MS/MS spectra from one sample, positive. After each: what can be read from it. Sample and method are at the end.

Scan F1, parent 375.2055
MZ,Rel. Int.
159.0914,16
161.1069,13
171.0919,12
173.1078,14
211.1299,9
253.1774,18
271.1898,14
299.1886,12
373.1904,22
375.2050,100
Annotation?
Low-mass fragments fit 173.1078 C11H13N2+, 171.0919 C11H11N2+, 161.1069 C10H13N2+, 159.0914 C10H11N2+. Eluted at 236 s.

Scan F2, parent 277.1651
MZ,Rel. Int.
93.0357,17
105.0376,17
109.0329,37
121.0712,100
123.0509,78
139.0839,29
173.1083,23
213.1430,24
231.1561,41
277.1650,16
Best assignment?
No confident match or formula. Eluted at 239 s.

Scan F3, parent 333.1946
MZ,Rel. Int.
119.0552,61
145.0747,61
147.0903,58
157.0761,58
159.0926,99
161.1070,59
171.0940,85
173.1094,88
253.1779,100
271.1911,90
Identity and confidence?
Low-mass fragments fit 161.1070 C10H13N2+, 157.0761 C10H9N2+. Eluted at 235 s.

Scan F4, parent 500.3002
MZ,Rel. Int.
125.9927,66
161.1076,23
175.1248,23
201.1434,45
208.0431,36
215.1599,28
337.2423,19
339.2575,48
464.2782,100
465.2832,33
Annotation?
Neutral losses: 2 H2O to 464.2782. Low-mass fragments fit 161.1076 C10H13N2+. Eluted at 234 s.

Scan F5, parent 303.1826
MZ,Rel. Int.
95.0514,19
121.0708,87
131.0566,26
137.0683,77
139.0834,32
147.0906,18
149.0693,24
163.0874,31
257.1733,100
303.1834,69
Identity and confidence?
Unknown. Eluted at 273 s.

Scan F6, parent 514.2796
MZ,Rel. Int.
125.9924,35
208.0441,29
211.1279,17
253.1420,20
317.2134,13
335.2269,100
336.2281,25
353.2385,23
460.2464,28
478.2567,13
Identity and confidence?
Neutral losses: 2 H2O to 478.2567, 3 H2O to 460.2464. Eluted at 209 s.

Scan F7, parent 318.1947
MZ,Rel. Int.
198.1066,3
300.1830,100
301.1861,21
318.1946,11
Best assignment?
Neutral losses: H2O to 300.1830. Tentative formulas, best first: C15H29ClN3O2+ (score 0.17, explains 52%). Eluted at 189 s.

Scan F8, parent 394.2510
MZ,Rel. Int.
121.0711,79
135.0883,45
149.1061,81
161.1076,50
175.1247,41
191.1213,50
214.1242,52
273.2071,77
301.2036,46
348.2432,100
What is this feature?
Low-mass fragments fit 161.1076 C10H13N2+. Eluted at 252 s.

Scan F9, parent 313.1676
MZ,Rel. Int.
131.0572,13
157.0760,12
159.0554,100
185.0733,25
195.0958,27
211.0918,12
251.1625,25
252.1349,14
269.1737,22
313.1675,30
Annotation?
Low-mass fragments fit 157.0760 C10H9N2+. Eluted at 240 s.

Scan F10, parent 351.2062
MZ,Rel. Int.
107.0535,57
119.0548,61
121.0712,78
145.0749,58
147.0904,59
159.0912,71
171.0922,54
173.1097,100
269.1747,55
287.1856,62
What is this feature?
Low-mass fragments fit 171.0922 C11H11N2+, 159.0912 C10H11N2+. Eluted at 208 s.

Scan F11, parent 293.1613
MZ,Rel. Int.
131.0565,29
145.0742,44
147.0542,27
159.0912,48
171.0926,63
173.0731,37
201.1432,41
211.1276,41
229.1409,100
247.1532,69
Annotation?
Low-mass fragments fit 159.0912 C10H11N2+. Eluted at 218 s.

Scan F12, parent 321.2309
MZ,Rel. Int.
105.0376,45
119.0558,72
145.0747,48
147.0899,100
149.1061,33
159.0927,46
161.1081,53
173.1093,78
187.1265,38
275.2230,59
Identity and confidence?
Unassigned. Eluted at 242 s.

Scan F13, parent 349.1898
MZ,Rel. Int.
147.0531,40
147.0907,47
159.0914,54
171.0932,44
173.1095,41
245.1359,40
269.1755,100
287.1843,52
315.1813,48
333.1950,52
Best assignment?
Low-mass fragments fit 159.0914 C10H11N2+. Eluted at 219 s.

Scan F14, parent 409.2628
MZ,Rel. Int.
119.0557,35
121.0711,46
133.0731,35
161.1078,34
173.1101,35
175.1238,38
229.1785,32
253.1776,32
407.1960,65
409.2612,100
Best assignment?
No annotation. Eluted at 217 s.

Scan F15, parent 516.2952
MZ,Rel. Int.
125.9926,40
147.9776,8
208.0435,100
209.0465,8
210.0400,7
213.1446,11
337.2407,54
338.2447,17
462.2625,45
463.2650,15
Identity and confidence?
Neutral losses: 3 H2O to 462.2625. Eluted at 220 s.

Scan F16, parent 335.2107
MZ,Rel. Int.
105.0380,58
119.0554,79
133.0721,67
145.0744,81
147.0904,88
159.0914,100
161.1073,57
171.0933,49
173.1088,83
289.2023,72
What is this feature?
Low-mass fragments fit 161.1073 C10H13N2+, 159.0914 C10H11N2+. Eluted at 229 s.

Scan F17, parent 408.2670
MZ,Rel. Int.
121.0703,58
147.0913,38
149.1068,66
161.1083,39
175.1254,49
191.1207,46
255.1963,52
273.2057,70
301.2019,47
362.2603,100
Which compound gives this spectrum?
Neutral losses: CH2O2 to 362.2603. Low-mass fragments fit 147.0913 C9H11N2+. Eluted at 260 s.

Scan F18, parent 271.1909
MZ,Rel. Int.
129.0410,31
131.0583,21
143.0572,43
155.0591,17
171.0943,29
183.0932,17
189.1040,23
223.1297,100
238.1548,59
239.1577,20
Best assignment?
No confident match or formula. Eluted at 265 s.

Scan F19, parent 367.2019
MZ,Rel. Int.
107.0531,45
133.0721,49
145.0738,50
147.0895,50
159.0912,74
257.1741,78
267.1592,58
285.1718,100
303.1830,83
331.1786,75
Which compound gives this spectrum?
Tentative composition C22H27N2O3+. Eluted at 209 s.

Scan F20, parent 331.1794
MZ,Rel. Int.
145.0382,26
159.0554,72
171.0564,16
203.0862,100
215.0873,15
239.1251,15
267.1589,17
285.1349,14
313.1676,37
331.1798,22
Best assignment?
Neutral losses: H2O to 313.1676. Tentative formulas, best first: C15H28N2O4P+ (score 0.10, explains 45%). Eluted at 239 s.

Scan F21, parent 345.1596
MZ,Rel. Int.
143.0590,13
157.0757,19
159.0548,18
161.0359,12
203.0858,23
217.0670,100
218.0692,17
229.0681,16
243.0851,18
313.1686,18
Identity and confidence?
Low-mass fragments fit 159.0548 C9H7N2O+, 157.0757 C10H9N2+. Tentative formulas, best first: C14H25N4O4S+ (score 0.09, explains 45%). Eluted at 240 s.

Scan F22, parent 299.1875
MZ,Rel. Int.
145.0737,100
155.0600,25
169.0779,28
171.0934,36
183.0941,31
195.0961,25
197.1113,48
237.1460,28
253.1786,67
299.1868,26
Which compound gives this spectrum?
No confident match or formula. Eluted at 236 s.

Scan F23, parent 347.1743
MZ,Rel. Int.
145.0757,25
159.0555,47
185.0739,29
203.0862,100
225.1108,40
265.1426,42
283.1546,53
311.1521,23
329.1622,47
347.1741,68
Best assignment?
Neutral losses: H2O to 329.1622, 2 H2O to 311.1521. Low-mass fragments fit 145.0757 C9H9N2+. Eluted at 195 s.

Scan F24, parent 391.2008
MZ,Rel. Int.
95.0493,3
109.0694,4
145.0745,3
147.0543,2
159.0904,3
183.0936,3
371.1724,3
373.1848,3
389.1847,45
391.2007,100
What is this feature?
Tentative composition C24H27N2O3+. This scan alone may not settle the call. Eluted at 208 s.

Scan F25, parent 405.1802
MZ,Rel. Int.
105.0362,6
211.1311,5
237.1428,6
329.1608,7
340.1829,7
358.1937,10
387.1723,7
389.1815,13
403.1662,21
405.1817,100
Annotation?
No annotation. Eluted at 195 s.

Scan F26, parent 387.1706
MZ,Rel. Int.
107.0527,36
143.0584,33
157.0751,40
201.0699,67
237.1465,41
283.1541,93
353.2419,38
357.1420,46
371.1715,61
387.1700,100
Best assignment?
Unassigned. Eluted at 215 s.

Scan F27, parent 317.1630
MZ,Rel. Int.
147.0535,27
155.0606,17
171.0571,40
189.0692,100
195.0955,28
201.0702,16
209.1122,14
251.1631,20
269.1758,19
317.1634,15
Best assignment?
Low-mass fragments fit 155.0606 C10H7N2+. Eluted at 232 s.

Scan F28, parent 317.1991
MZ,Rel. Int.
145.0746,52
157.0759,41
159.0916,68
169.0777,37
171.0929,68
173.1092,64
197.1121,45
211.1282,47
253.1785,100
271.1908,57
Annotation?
Low-mass fragments fit 159.0916 C10H11N2+, 157.0759 C10H9N2+. Eluted at 236 s.

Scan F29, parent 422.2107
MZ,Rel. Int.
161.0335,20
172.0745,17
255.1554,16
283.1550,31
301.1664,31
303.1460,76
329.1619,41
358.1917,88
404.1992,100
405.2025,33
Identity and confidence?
Neutral losses: H2O to 404.1992. Eluted at 196 s.

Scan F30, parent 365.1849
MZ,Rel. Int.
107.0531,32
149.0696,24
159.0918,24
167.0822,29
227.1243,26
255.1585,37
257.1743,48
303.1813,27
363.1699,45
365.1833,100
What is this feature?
Low-mass fragments fit 159.0918 C10H11N2+. Eluted at 189 s.

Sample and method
Organism or sample type: Trachymyrmex septentrionalis and its fungal garden
Instrument: impact HD
Latitude and longitude as deposited: 39.87 N, 74.53 W
Material: fungus garden
Extract: dichloromethane:methanol 2:1
Title: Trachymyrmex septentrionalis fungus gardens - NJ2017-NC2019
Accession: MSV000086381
